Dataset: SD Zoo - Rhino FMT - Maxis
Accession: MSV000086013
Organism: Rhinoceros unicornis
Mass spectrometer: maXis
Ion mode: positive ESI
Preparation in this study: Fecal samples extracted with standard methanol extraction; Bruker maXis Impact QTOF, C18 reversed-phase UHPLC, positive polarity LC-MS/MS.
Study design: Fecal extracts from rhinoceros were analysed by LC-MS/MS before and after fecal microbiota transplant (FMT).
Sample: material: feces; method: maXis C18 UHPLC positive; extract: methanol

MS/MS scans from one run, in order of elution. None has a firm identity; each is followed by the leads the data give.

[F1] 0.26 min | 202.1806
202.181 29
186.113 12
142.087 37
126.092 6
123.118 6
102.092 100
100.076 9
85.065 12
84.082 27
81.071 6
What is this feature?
Tentatively 4-Hydroxy-1-(2-hydroxyethyl)-2,2,6,6-tetramethylpiperidine, CC1(C)CC(O)CC(C)(C)N1CCO (C11H23NO2, [M+H]+).
Peak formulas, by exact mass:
  81.071 C6H9+ (loss of C5H15NO2)
  84.082 C5H10N+ (loss of C6H14O2)
  85.065 C5H9O+ (loss of C6H15NO)
  100.076 C5H10NO+ (loss of C6H14O)
  102.092 C5H12NO+ (loss of C6H12O)
  123.118 C9H15+ (loss of C2H9NO2)
  202.181 precursor
Structure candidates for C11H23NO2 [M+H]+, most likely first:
  4-Hydroxy-1-(2-hydroxyethyl)-2,2,6,6-tetramethylpiperidine, CC1(C)CC(O)CC(C)(C)N1CCO: 0.50
  1-(2-hydroxyethyl)-2,2,5,5-tetramethylpiperidin-4-ol, CC1(C)CN(CCO)C(C)(C)CC1O: 0.03
  something else: 0.47

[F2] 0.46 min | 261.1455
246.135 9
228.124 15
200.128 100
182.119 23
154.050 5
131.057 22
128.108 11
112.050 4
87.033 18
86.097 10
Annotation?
Best ion formula, uncertain: C11H21N2O5+.
Peak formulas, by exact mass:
  86.097 C5H12N+ (loss of C6H9NO5)
  128.108 C7H14NO+ (loss of C4H7NO4)
  182.119 C10H16NO2+ (loss of CH5NO3)
  200.128 C10H18NO3+ (loss of CH3NO2)

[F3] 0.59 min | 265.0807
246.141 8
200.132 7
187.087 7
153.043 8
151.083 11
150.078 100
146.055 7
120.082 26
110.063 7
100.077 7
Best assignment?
[M+Na]+ of C10H14N2O5; a weak lead is 5-Methyl-3-deoxyuridine, Cc1cn(C2OC(CO)CC2O)c(=O)[nH]c1=O or something close to it. This ion alone may not settle the call.
Peak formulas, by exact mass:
  100.077 C5H10NO+ (loss of C5H4NNaO4)
  120.082 C8H10N+ (loss of C2H4NNaO5)
  150.078 C8H10N2O+•

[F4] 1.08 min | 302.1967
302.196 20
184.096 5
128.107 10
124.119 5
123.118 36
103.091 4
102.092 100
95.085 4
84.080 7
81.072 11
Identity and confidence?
Tentatively CC1(C)CC(OC(=O)CCC(=O)O)CC(C)(C)N1CCO (C15H27NO5, [M+H]+).
Peak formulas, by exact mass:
  84.080 C5H10N+
  102.092 C5H12NO+
  123.118 C9H15+ (loss of C6H13NO5)
  128.107 C7H14NO+ (loss of C8H14O4)
  302.196 precursor
Structure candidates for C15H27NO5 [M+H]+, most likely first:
  CC1(C)CC(OC(=O)CCC(=O)O)CC(C)(C)N1CCO: 0.65
  CC1(C)CC(O)CC(C)(C)N1CCOC(=O)CCC(=O)O: 0.05
  CCON1C(C)(C)CC(OC(=O)CCC(=O)O)CC1(C)C: 0.04
  CC(O)N1C(C)(C)CC(OC(=O)CCC(=O)O)CC1(C)C: 0.03
  something else: 0.23

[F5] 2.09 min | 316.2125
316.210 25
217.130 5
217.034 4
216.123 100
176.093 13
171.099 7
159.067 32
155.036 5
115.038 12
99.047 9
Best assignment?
Best ion formula, uncertain: C16H30NO5+. This spectrum alone may not be enough to confirm it.
Peak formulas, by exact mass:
  176.093 C7H14NO4+ (loss of C9H16O)
  216.123 C10H18NO4+ (loss of C6H12O)
  316.210 precursor
Structure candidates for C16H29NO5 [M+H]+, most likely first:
  COC(=O)CCC(=O)OCCN1C(C)(C)CC(O)CC1(C)C: 0.50
  something else: 0.50

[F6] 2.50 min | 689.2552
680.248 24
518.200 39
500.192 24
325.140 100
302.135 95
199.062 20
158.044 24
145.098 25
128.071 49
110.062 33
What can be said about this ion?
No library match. Formula: undetermined.

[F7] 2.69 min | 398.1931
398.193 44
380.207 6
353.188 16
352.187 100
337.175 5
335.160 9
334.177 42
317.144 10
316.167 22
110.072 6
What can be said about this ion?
Best ion formula, uncertain: C18H28N3O7+.
Peak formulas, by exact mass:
  110.072 C5H8N3+
  316.167 C17H22N3O3+ (loss of CH6O4)
  334.177 C17H24N3O4+ (loss of CH2O2 + H2O)
  335.160 C17H23N2O5+ (loss of CH5NO2)
  337.175 C17H25N2O5+ (loss of CH3NO2)
  352.187 C17H26N3O5+ (loss of CH2O2)
  398.193 precursor

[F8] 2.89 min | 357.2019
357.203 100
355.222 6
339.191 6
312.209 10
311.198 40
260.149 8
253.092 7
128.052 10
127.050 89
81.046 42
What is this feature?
Best ion formula, uncertain: C17H29N2O6+.
Peak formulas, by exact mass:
  81.046 C4H5N2+
  127.050 C5H7N2O2+
  260.149 C12H22NO5+ (loss of C5H7NO)
  311.198 C16H27N2O4+ (loss of CH2O2)
  339.191 C17H27N2O5+ (loss of H2O)
  357.203 precursor

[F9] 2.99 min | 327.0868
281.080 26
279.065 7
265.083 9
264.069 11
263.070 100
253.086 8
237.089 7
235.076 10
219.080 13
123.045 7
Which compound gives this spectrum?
C18H15O6+; most likely C18H14O6 as [M+H]+. No structure assigned.
Peak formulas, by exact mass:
  235.076 C16H11O2+ (loss of C2H4O4)
  253.086 C16H13O3+ (loss of C2H2O3)
  263.070 C17H11O3+ (loss of CH2O2 + H2O)
  279.065 C17H11O4+ (loss of CH4O2)

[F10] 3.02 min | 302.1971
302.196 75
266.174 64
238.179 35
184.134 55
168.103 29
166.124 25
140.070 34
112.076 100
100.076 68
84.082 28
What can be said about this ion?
C15H28NO5+; most likely C15H27NO5 as [M+H]+. No structure assigned.
Peak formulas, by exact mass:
  84.082 C5H10N+
  100.076 C5H10NO+
  112.076 C6H10NO+ (loss of C9H18O4)
  166.124 C10H16NO+ (loss of C5H12O4)
  168.103 C9H14NO2+ (loss of C6H14O3)
  184.134 C10H18NO2+ (loss of C5H10O3)
  302.196 precursor

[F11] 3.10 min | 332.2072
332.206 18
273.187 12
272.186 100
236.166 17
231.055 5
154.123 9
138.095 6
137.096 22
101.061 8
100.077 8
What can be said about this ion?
C16H30NO6+; most likely C16H29NO6 as [M+H]+. No structure assigned.
Peak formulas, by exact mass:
  101.061 C5H9O2+
  137.096 C9H13O+ (loss of C7H17NO5)
  154.123 C9H16NO+ (loss of C7H14O5)
  236.166 C14H22NO2+ (loss of C2H8O4)
  272.186 C14H26NO4+ (loss of C2H4O2)
  332.206 precursor

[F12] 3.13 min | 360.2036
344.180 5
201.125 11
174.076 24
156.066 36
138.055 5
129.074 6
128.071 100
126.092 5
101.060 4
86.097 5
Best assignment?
C17H30NO7+; most likely C17H29NO7 as [M+H]+. No structure assigned. Class: Carboxylic acids and derivatives.
Peak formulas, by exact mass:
  86.097 C5H12N+
  101.060 C5H9O2+
  126.092 C7H12NO+
  128.071 C6H10NO2+
  138.055 C7H8NO2+
  156.066 C7H10NO3+
  174.076 C7H12NO4+ (loss of C10H18O3)

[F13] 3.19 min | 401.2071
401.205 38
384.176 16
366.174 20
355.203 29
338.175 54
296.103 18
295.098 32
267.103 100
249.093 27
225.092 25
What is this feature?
Best ion formula, uncertain: C22H29N2O5+.
Peak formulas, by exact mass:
  225.092 C15H13O2+ (loss of C7H16N2O3)
  267.103 C17H15O3+ (loss of C5H14N2O2)
  338.175 C21H24NO3+ (loss of CH5NO2)
  355.203 C21H27N2O3+ (loss of CH2O2)
  366.174 C22H24NO4+ (loss of H2O + NH3)
  401.205 precursor

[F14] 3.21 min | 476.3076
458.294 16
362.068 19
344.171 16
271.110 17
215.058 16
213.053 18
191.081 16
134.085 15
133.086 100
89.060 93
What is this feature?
[M+NH4]+ of C20H42O11, probably decaethylene glycol, OCCOCCOCCOCCOCCOCCOCCOCCOCCOCCO.

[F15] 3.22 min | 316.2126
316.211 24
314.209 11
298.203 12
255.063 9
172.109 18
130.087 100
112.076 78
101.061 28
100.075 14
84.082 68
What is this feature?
C16H30NO5+; most likely C16H29NO5 as [M+H]+. No structure assigned.
Peak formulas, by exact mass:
  84.082 C5H10N+
  101.061 C5H9O2+
  112.076 C6H10NO+
  130.087 C6H12NO2+ (loss of C10H18O3)
  298.203 C16H28NO4+ (loss of H2O)

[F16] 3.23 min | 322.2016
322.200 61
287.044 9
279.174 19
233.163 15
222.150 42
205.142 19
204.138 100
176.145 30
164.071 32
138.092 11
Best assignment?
Best ion formula, uncertain: C18H28NO4+.
Peak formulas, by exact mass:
  138.092 C8H12NO+ (loss of C10H16O3)
  164.071 C9H10NO2+ (loss of C9H18O2)
  176.145 C12H18N+ (loss of C6H10O4)
  204.138 C13H18NO+ (loss of C5H10O3)
  222.150 C13H20NO2+ (loss of C5H8O2)
  322.200 precursor
Structure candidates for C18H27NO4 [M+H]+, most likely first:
  CCCCCCC1=CC(=NOC(=O)CCCOC)C(C)=CC1=O: 0.12
  something else: 0.88

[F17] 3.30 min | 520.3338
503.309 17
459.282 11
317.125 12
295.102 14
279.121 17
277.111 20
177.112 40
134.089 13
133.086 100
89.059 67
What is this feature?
[M+NH4]+ of C22H46O12, probably undecaethylene glycol, OCCOCCOCCOCCOCCOCCOCCOCCOCCOCCOCCO.
Peak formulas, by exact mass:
  89.059 C4H9O2+ (*CCOCCO)
  133.086 C6H13O3+ (*CCOCCOCCO)
  459.282 C20H43O11+ (*OCCOCCOCCOCCOCCOCCOCCOCCOCCOCCO)
  503.309 C22H47O12+ (loss of NH3)
Structure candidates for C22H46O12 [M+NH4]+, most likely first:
  undecaethylene glycol, OCCOCCOCCOCCOCCOCCOCCOCCOCCOCCOCCO: 0.85
  CCOC(O)COCCOCCOCCOCCOCCOCCOCCOCCOCCO: 0.04
  something else: 0.11

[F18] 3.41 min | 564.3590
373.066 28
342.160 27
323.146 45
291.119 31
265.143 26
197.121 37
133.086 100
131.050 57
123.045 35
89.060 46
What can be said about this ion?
Best ion formula, uncertain: C24H54NO13+.
Peak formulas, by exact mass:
  89.060 C4H9O2+
  131.050 C9H7O+
  133.086 C6H13O3+
  197.121 C14H15N+•
  265.143 C15H21O4+

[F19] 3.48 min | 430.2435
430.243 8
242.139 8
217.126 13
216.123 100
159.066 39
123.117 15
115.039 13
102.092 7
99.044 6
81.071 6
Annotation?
[M+H]+ of C21H35NO8, probably COC(=O)CCC(=O)OCCN1C(C)(C)CC(OC(=O)CCC(=O)OC)CC1(C)C. Class: Carboxylic acids and derivatives.
Peak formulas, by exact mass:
  81.071 C6H9+
  99.044 C5H7O2+
  102.092 C5H12NO+
  115.039 C5H7O3+ (*C(=O)CCC(=O)OC)
  123.117 C9H15+
  159.066 C7H11O4+ (*CCOC(=O)CCC(=O)OC)
  216.123 C10H18NO4+
  242.139 C12H20NO4+ (loss of C9H16O4)
  430.243 precursor
Structure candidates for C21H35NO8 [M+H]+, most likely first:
  COC(=O)CCC(=O)OCCN1C(C)(C)CC(OC(=O)CCC(=O)OC)CC1(C)C: 0.78
  something else: 0.22

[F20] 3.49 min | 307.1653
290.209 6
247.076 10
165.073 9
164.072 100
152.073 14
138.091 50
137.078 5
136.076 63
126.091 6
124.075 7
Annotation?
The ion is C16H23N2O4+. This scan alone may not settle the call.
Peak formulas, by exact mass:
  124.075 C7H10NO+ (loss of C9H13NO3)
  126.091 C7H12NO+ (loss of C9H11NO3)
  136.076 C8H10NO+ (loss of C8H13NO3)
  138.091 C8H12NO+ (loss of C8H11NO3)
  164.072 C9H10NO2+ (loss of C7H13NO2)

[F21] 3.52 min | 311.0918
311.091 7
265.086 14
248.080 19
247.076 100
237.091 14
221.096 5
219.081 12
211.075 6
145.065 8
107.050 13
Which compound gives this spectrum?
C18H15O5+; most likely C18H14O5 as [M+H]+. No structure assigned.
Peak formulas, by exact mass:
  107.050 C7H7O+
  145.065 C10H9O+ (loss of C8H6O4)
  211.075 C14H11O2+ (loss of C4H4O3)
  219.081 C16H11O+ (loss of C2H4O4)
  221.096 C16H13O+ (loss of C2H2O4)
  237.091 C16H13O2+ (loss of C2H2O3)
  247.076 C17H11O2+ (loss of CH2O2 + H2O)
  265.086 C17H13O3+ (loss of CH2O2)
  311.091 precursor

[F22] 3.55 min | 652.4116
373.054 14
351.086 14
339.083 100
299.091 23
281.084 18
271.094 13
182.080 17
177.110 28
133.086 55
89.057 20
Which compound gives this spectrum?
Best ion formula, uncertain: C28H62NO15+.

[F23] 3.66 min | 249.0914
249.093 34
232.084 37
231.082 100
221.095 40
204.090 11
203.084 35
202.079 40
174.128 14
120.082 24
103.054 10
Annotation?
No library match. Ranked ion formulas (unconfirmed): C9H17N2O4S+ (56% of fragment height). Mass differences fit H2O to 231.082. Low-mass fragments fit 174.128 C12H16N+, 120.082 C8H10N+, 103.054 C8H7+. Commonly read as 120.082 (phenylalanine immonium), though other structures fit.

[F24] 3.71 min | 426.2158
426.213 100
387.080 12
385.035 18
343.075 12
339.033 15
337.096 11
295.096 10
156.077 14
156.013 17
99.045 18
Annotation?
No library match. Formula: undetermined. Low-mass fragments fit 99.045 C5H7O2+.

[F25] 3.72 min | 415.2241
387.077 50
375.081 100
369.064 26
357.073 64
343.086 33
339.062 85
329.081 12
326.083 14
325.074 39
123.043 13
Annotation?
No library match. Formula: undetermined.

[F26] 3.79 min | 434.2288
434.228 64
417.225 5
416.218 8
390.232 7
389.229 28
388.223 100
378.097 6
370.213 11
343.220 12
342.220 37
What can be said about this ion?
Best ion formula, uncertain: C22H32N3O6+. This scan alone may not settle the call.
Peak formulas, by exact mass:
  342.220 C20H28N3O2+ (loss of C2H4O4)
  370.213 C21H28N3O3+ (loss of CH2O2 + H2O)
  388.223 C21H30N3O4+ (loss of CH2O2)
  416.218 C22H30N3O5+ (loss of H2O)
  434.228 precursor

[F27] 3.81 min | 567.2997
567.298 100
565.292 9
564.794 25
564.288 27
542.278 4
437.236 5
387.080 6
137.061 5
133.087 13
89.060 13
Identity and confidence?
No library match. Formula: undetermined. Low-mass fragments fit 133.087 C6H13O3+, 89.060 C4H9O2+. Commonly read as 133.087 (polyethylene glycol unit), 89.060 (polyethylene glycol unit), though other structures fit.

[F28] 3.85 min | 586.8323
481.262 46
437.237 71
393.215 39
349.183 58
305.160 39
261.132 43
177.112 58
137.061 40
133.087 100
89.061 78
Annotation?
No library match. Formula: undetermined. Low-mass fragments fit 133.087 C6H13O3+, 89.061 C4H9O2+. Commonly read as 133.087 (polyethylene glycol unit), 89.061 (polyethylene glycol unit), though other structures fit.

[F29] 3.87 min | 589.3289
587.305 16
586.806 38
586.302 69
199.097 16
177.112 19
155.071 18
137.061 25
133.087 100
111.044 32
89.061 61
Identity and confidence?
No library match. Formula: undetermined. Low-mass fragments fit 155.071 C8H11O3+, 133.087 C6H13O3+, 89.061 C4H9O2+. Commonly read as 133.087 (polyethylene glycol unit), 89.061 (polyethylene glycol unit), though other structures fit.

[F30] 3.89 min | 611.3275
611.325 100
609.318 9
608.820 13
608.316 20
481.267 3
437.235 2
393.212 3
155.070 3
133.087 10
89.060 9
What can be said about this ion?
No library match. Formula: undetermined. Low-mass fragments fit 133.087 C6H13O3+, 89.060 C4H9O2+. Commonly read as 133.087 (polyethylene glycol unit), 89.060 (polyethylene glycol unit), though other structures fit.
